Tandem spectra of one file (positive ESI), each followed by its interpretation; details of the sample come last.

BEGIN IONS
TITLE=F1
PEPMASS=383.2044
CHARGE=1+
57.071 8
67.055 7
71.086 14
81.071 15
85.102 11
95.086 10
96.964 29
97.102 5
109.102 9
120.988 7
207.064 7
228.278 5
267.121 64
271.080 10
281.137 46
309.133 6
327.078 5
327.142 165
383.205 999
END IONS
Likely Tributyl citrate, CCCCOC(=O)CC(O)(CC(=O)OCCCC)C(=O)OCCCC (C18H32O7, [M+Na]+). Class: Carboxylic acids and derivatives. tR 993 s. Energy setting: 27.5.
Peaks: 383.205 C18H32NaO7+ (precursor); 327.142 C14H24NaO7+ loss of C4H8; 281.137 C13H22NaO5+; 271.080 C10H16NaO7+; 267.121 C12H20NaO5+; 207.064 C9H12NaO4+; 109.102 C8H13+; 95.086 C7H11+; 85.102 C6H13+; 81.071 C6H9+; 71.086 C5H11+; 67.055 C5H7+; 57.071 C4H9+ (*CCCC)
Chance of each structure for C18H32O7 [M+Na]+: Tributyl citrate, CCCCOC(=O)CC(O)(CC(=O)OCCCC)C(=O)OCCCC (0.87); tris(2-methylpropyl) 2-hydroxypropane-1,2,3-tricarboxylate, CC(C)COC(=O)CC(O)(CC(=O)OCC(C)C)C(=O)OCC(C)C (0.06); none of these (0.07)

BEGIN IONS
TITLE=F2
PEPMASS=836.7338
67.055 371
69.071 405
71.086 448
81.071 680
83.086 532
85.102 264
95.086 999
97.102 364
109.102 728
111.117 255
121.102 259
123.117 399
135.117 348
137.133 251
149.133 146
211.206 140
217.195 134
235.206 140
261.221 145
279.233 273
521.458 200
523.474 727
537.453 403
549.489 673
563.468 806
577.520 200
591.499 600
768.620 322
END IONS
Tentative composition C51H98NO7+. The spectrum may be mixed. tR 994 s. Energy setting: 27.5.
Peaks: 577.520 C37H69O4+; 563.468 C35H63O5+; 549.489 C35H65O4+; 537.453 C33H61O5+; 523.474 C33H63O4+; 521.458 C33H61O4+; 279.233 C18H31O2+; 235.206 C16H27O+; 217.195 C16H25+; 211.206 C14H27O+; 137.133 C10H17+; 111.117 C8H15+; 109.102 C8H13+; 97.102 C7H13+; 95.086 C7H11+; 85.102 C6H13+; 83.086 C6H11+; 81.071 C6H9+; 71.086 C5H11+; 69.071 C5H9+; 67.055 C5H7+

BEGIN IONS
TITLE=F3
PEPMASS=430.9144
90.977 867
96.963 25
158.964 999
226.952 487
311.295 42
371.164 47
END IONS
Probably not a sample metabolite as such: salt cluster ion, C6H6O12Na7+. tR 994 s. Energy setting: 27.5.

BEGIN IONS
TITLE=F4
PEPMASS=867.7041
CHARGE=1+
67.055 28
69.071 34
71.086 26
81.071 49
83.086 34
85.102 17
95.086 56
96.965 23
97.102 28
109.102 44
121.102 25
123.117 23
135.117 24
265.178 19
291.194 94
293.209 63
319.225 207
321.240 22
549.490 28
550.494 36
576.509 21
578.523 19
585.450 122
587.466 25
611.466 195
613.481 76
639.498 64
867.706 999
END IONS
Tentative composition C53H96NaO7+. tR 996 s. Energy setting: 27.5.
Peaks: 867.706 C53H96NaO7+ (precursor); 639.498 C39H68NaO5+; 613.481 C37H66NaO5+; 611.466 C37H64NaO5+; 587.466 C35H64NaO5+; 585.450 C35H62NaO5+; 319.225 C18H32NaO3+; 291.194 C16H28NaO3+; 265.178 C14H26NaO3+; 109.102 C8H13+; 97.102 C7H13+; 95.086 C7H11+; 85.102 C6H13+; 83.086 C6H11+; 81.071 C6H9+; 71.086 C5H11+; 69.071 C5H9+; 67.055 C5H7+

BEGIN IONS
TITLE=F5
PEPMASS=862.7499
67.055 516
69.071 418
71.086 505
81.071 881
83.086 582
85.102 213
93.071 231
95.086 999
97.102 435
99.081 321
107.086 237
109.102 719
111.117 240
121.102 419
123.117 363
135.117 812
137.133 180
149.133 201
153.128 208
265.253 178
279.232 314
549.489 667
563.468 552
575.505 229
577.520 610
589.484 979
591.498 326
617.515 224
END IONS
Tentative composition C53H100NO7+. tR 998 s. Energy setting: 27.5.
Peaks: 589.484 C37H65O5+; 577.520 C37H69O4+; 575.505 C37H67O4+; 563.468 C35H63O5+; 549.489 C35H65O4+; 279.232 C18H31O2+; 265.253 C18H33O+; 153.128 C10H17O+; 137.133 C10H17+; 111.117 C8H15+; 109.102 C8H13+; 107.086 C8H11+; 99.081 C6H11O+; 97.102 C7H13+; 95.086 C7H11+; 93.071 C7H9+; 85.102 C6H13+; 83.086 C6H11+; 81.071 C6H9+; 71.086 C5H11+; 69.071 C5H9+; 67.055 C5H7+

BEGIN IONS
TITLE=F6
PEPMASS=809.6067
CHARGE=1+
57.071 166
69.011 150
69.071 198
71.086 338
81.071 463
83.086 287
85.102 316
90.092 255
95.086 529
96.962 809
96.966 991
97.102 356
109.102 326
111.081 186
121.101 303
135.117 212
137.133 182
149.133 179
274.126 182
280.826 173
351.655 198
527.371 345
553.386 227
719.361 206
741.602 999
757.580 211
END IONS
Ion formula C49H86KO6+; adduct and structure open. Class: Glycerolipids. Another ion of the same compound would help confirm this. tR 998 s. Energy setting: 27.5.
Peaks: 757.580 C45H82KO6+ loss of C4H4; 137.133 C10H17+; 111.081 C7H11O+; 109.102 C8H13+; 97.102 C7H13+; 95.086 C7H11+; 85.102 C6H13+; 83.086 C6H11+; 81.071 C6H9+; 71.086 C5H11+; 69.071 C5H9+; 69.011 C2H6K+; 57.071 C4H9+

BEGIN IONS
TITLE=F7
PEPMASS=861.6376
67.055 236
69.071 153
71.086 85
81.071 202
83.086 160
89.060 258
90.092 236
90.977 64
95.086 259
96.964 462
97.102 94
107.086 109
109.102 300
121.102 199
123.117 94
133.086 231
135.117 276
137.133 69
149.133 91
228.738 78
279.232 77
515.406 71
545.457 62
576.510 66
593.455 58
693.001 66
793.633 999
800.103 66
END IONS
Ion formula C53H90KO6+; adduct and structure open. Class: Glycerolipids. Another ion of the same compound would help confirm this. tR 999 s. Energy setting: 27.5.
Peaks: 545.457 C35H61O4+; 279.232 C18H31O2+; 137.133 C10H17+; 109.102 C8H13+; 107.086 C8H11+; 97.102 C7H13+; 95.086 C7H11+; 83.086 C6H11+; 81.071 C6H9+; 71.086 C5H11+; 69.071 C5H9+; 67.055 C5H7+

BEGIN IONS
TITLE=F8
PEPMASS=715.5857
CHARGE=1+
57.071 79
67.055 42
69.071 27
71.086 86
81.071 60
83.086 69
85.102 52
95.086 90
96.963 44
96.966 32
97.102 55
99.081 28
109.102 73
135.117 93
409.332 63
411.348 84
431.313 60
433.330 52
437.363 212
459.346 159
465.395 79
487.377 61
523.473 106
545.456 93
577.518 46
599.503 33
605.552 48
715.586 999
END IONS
Ion C43H80NaO6+, likely [M+Na]+ of C43H80O6; structure open. Class: Glycerolipids. tR 1002 s. Energy setting: 27.5.
Peaks: 715.586 C43H80NaO6+ (precursor); 599.503 C37H68NaO4+; 577.518 C35H70NaO4+; 545.456 C33H62NaO4+; 487.377 C29H52NaO4+; 459.346 C27H48NaO4+; 433.330 C25H46NaO4+; 411.348 C25H47O4+; 109.102 C8H13+; 99.081 C6H11O+; 97.102 C7H13+; 95.086 C7H11+; 85.102 C6H13+; 83.086 C6H11+; 81.071 C6H9+; 71.086 C5H11+; 69.071 C5H9+; 67.055 C5H7+; 57.071 C4H9+

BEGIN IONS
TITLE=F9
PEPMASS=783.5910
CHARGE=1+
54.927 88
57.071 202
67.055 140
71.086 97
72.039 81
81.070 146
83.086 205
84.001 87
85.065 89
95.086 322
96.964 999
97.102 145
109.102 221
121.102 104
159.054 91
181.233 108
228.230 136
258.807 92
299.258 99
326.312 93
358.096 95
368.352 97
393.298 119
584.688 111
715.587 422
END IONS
Ion formula C47H84KO6+; adduct and structure open. Another ion of the same compound would help confirm this. tR 1002 s. Energy setting: 27.5.

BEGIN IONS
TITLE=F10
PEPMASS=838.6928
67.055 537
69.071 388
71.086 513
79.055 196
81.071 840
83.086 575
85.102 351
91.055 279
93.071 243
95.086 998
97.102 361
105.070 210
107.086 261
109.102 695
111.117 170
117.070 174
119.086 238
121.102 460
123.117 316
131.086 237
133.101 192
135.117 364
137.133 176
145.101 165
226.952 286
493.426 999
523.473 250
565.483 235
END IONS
Ion C53H92NO6+, likely [M+NH4]+ of C53H88O6; structure open. tR 1003 s. Energy setting: 27.5.
Peaks: 523.473 C33H63O4+; 493.426 C31H57O4+; 145.101 C11H13+; 137.133 C10H17+; 133.101 C10H13+; 131.086 C10H11+; 119.086 C9H11+; 117.070 C9H9+; 111.117 C8H15+; 109.102 C8H13+; 107.086 C8H11+; 105.070 C8H9+; 97.102 C7H13+; 95.086 C7H11+; 93.071 C7H9+; 91.055 C7H7+; 85.102 C6H13+; 83.086 C6H11+; 81.071 C6H9+; 79.055 C6H7+; 71.086 C5H11+; 69.071 C5H9+; 67.055 C5H7+

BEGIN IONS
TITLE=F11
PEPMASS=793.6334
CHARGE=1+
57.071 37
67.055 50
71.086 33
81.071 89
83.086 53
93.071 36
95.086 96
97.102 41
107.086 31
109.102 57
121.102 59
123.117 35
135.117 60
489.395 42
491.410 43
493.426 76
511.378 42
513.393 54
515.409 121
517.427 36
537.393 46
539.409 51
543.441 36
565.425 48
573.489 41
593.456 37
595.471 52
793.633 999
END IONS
Tentative composition C49H86NaO6+. tR 1003 s. Energy setting: 27.5.
Peaks: 793.633 C49H86NaO6+ (precursor); 595.471 C37H64NaO4+; 593.456 C37H62NaO4+; 565.425 C35H58NaO4+; 543.441 C33H60NaO4+; 539.409 C33H56NaO4+; 537.393 C33H54NaO4+; 515.409 C31H56NaO4+; 513.393 C31H54NaO4+; 511.378 C31H52NaO4+; 109.102 C8H13+; 107.086 C8H11+; 97.102 C7H13+; 95.086 C7H11+; 93.071 C7H9+; 83.086 C6H11+; 81.071 C6H9+; 71.086 C5H11+; 67.055 C5H7+; 57.071 C4H9+

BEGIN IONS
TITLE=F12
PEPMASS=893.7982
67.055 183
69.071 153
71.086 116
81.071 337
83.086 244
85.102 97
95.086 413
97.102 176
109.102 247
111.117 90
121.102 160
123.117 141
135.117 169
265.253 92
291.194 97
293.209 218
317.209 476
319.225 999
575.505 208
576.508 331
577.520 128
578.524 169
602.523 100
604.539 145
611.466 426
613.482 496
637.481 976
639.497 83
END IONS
Tentative composition C55H106NO7+. The selected precursor is its M+1 isotope peak. The spectrum may be mixed. tR 1005 s. Energy setting: 27.5.

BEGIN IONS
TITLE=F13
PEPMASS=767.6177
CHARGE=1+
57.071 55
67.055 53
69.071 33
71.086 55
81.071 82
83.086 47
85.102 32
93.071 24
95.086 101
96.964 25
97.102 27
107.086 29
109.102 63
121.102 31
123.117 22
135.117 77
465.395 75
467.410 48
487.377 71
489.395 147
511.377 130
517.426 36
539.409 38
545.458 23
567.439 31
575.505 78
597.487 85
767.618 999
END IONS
Tentative composition C47H84NaO6+. tR 1006 s. Energy setting: 27.5.
Peaks: 767.618 C47H84NaO6+ (precursor); 597.487 C37H66NaO4+; 539.409 C33H56NaO4+; 511.377 C31H52NaO4+; 487.377 C29H52NaO4+; 467.410 C27H56NaO4+; 109.102 C8H13+; 107.086 C8H11+; 97.102 C7H13+; 95.086 C7H11+; 93.071 C7H9+; 85.102 C6H13+; 83.086 C6H11+; 81.071 C6H9+; 71.086 C5H11+; 69.071 C5H9+; 67.055 C5H7+; 57.071 C4H9+

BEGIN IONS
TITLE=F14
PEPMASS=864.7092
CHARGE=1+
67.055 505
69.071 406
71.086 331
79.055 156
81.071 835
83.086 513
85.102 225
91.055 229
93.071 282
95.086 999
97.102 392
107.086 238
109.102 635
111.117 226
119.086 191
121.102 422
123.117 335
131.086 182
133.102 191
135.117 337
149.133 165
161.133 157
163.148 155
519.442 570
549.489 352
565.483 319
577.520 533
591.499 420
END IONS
Tentative composition C55H94NO6+. tR 1008 s. Energy setting: 27.5.
Peaks: 577.520 C37H69O4+; 549.489 C35H65O4+; 519.442 C33H59O4+; 163.148 C12H19+; 161.133 C12H17+; 133.102 C10H13+; 131.086 C10H11+; 119.086 C9H11+; 111.117 C8H15+; 109.102 C8H13+; 107.086 C8H11+; 97.102 C7H13+; 95.086 C7H11+; 93.071 C7H9+; 91.055 C7H7+; 85.102 C6H13+; 83.086 C6H11+; 81.071 C6H9+; 79.055 C6H7+; 71.086 C5H11+; 69.071 C5H9+; 67.055 C5H7+

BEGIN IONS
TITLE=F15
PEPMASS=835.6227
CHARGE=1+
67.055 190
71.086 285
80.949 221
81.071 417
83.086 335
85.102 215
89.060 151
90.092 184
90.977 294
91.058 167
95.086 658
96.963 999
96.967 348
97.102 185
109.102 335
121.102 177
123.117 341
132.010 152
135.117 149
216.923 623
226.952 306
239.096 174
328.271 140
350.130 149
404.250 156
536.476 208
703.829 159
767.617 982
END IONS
Ion formula C51H88KO6+; adduct and structure open. Another ion of the same compound would help confirm this. tR 1009 s. Energy setting: 27.5.

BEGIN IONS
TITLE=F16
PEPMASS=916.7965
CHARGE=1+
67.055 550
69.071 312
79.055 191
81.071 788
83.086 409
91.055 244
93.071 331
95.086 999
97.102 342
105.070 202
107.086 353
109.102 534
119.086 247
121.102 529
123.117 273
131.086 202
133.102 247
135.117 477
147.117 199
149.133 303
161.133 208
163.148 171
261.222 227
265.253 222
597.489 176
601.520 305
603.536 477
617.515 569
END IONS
Tentative composition C57H106NO7+. tR 1009 s. Energy setting: 27.5.
Peaks: 601.520 C39H69O4+; 265.253 C18H33O+; 261.222 C18H29O+; 163.148 C12H19+; 161.133 C12H17+; 147.117 C11H15+; 133.102 C10H13+; 131.086 C10H11+; 119.086 C9H11+; 109.102 C8H13+; 107.086 C8H11+; 105.070 C8H9+; 97.102 C7H13+; 95.086 C7H11+; 93.071 C7H9+; 91.055 C7H7+; 83.086 C6H11+; 81.071 C6H9+; 79.055 C6H7+; 69.071 C5H9+; 67.055 C5H7+

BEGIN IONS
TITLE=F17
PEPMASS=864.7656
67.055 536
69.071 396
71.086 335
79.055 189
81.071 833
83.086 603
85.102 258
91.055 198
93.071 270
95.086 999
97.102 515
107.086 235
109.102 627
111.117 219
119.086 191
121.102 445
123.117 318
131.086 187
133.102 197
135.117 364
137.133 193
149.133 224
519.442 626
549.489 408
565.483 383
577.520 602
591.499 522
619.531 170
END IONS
Ion C53H102NO7+, likely [M+NH4]+ of C53H98O7; structure open. Class: Glycerolipids. This scan alone may not settle the call. The spectrum may be mixed. tR 1009 s. Energy setting: 27.5.
Peaks: 619.531 C39H71O5+; 577.520 C37H69O4+; 549.489 C35H65O4+; 519.442 C33H59O4+; 137.133 C10H17+; 133.102 C10H13+; 131.086 C10H11+; 119.086 C9H11+; 111.117 C8H15+; 109.102 C8H13+; 107.086 C8H11+; 97.102 C7H13+; 95.086 C7H11+; 93.071 C7H9+; 91.055 C7H7+; 85.102 C6H13+; 83.086 C6H11+; 81.071 C6H9+; 79.055 C6H7+; 71.086 C5H11+; 69.071 C5H9+; 67.055 C5H7+

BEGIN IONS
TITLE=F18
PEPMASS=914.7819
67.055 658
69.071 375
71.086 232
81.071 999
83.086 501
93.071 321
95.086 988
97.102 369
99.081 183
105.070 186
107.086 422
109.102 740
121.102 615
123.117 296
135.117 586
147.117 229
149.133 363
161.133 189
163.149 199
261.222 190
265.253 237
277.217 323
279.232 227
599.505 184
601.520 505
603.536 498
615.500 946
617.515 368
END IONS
Tentative composition C57H104NO7+. tR 1009 s. Energy setting: 27.5.
Peaks: 617.515 C39H69O5+; 615.500 C39H67O5+; 603.536 C39H71O4+; 601.520 C39H69O4+; 599.505 C39H67O4+; 279.232 C18H31O2+; 277.217 C18H29O2+; 265.253 C18H33O+; 261.222 C18H29O+; 163.149 C12H19+; 161.133 C12H17+; 147.117 C11H15+; 109.102 C8H13+; 107.086 C8H11+; 105.070 C8H9+; 99.081 C6H11O+; 97.102 C7H13+; 95.086 C7H11+; 93.071 C7H9+; 83.086 C6H11+; 81.071 C6H9+; 71.086 C5H11+; 69.071 C5H9+; 67.055 C5H7+

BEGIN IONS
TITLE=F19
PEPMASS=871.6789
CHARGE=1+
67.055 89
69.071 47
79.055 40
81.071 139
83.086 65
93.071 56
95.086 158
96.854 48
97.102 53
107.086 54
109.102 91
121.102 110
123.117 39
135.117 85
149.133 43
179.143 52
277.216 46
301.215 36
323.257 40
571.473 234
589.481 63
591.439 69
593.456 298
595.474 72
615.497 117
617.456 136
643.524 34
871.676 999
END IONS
Small ions: 109.102 C8H13+, 107.086 C8H11+, 97.102 C7H13+, 95.086 C7H11+, 93.071 C7H9+, 83.086 C6H11+, 81.071 C6H9+, 79.055 C6H7+, 69.071 C5H9+, 67.055 C5H7+. tR 1009 s. Energy setting: 27.5.

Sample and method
Source: Homo sapiens
Mass spectrometer: Thermo Q Exactive Orbitrap
Material: adipose tissue
Clinical group: healthy
Extract: hexane phase (neutral lipids)
This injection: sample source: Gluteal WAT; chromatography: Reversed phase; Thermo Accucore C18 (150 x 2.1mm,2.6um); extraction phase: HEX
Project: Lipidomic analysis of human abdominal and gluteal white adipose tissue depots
